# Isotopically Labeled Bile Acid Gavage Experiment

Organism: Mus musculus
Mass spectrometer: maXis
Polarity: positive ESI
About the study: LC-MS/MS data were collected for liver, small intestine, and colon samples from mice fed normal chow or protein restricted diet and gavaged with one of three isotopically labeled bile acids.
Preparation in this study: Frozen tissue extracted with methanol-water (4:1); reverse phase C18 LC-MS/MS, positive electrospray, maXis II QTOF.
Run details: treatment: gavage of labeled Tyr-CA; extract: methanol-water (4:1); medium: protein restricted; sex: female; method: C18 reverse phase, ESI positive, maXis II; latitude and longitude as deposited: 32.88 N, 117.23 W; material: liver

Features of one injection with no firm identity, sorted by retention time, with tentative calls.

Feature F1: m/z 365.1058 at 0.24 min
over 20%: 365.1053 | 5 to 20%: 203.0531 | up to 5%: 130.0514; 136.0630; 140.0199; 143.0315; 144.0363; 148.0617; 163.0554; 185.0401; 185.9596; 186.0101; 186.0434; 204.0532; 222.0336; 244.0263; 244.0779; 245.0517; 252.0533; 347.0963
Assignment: Likely formula C12H22O11 ([M+Na]+, ion C12H22NaO11+). Likely class: Organooxygen compounds. (p = 0.85).
Assigned peaks: 365.1053 precursor | 347.0963 C12H20NaO10+ loss of H2O | 245.0517 C6H13O10+ | 203.0531 C6H12NaO6+ | 143.0315 C4H8NaO4+

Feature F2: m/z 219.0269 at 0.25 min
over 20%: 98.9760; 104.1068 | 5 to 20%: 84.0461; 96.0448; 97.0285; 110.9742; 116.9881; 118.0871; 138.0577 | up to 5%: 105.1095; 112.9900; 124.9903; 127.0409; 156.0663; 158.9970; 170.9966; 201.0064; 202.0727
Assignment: No confident formula. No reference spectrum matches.

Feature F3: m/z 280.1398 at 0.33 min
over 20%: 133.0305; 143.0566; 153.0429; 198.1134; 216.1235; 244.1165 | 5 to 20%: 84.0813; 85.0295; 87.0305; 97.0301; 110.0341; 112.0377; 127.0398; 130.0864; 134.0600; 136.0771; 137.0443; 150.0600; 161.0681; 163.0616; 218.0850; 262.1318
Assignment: Best ion formula, uncertain: C11H22NO7+. Likely class: Carboxylic acids and derivatives. (p = 0.70).
Possible structures for C11H21NO7 [M+H]+ (probability): CC(C)C(NCC(=O)C(O)C(O)C(O)CO)C(=O)O, p=0.09 | N-(1-Deoxy-1-fructosyl)valine, CC(C)C(NCC1(O)OC(CO)C(O)C1O)C(=O)O, p=0.08 | CC(C)C(NC(C=O)C(O)C(O)C(O)CO)C(=O)O, p=0.06 | something else, p=0.77
Assigned peaks: 216.1235 C10H18NO4+ loss of CH2O2 + H2O | 198.1134 C10H16NO3+ loss of CH6O4 | 153.0429 C7H7NO3+• | 137.0443 C4H9O5+ | 134.0600 C8H8NO+ | 130.0864 C6H12NO2+ | 127.0398 C6H7O3+ | 85.0295 C4H5O2+ | 84.0813 C5H10N+
